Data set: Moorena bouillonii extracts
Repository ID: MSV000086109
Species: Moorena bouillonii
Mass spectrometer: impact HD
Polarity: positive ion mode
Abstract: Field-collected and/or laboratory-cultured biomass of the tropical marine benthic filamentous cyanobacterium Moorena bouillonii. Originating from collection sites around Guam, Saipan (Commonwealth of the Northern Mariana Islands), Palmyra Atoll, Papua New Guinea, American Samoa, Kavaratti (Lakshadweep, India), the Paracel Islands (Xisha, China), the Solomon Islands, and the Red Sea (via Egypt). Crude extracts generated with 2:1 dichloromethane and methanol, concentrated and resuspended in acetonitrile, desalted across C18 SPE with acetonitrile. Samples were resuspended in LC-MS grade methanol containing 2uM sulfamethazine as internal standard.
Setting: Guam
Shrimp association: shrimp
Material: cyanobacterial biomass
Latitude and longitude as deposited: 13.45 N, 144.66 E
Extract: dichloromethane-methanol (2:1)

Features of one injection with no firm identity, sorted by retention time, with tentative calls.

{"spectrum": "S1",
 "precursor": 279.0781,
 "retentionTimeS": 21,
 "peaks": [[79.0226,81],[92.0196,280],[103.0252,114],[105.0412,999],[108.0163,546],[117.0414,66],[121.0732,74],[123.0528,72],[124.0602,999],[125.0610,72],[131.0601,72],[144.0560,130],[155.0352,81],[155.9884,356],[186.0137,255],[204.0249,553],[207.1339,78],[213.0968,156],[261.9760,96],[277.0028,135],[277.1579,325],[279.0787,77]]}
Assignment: Fragments with one fitting formula: 131.0601 C8H7N2+.

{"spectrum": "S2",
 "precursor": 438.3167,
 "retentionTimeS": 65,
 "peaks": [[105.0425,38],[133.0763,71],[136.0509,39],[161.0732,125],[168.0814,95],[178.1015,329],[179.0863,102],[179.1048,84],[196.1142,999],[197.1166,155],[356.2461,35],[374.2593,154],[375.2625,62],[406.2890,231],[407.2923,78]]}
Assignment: Neutral losses: CH4O to 406.2890. Fragments with one fitting formula: 168.0814 C12H10N+, 133.0763 C8H9N2+.

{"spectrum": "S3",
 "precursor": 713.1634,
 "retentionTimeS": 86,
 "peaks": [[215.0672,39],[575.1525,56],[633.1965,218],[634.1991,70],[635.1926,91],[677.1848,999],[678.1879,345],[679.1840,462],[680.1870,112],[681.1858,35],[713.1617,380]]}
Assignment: Neutral losses: HCl to 677.1848, HPO3 to 633.1965.
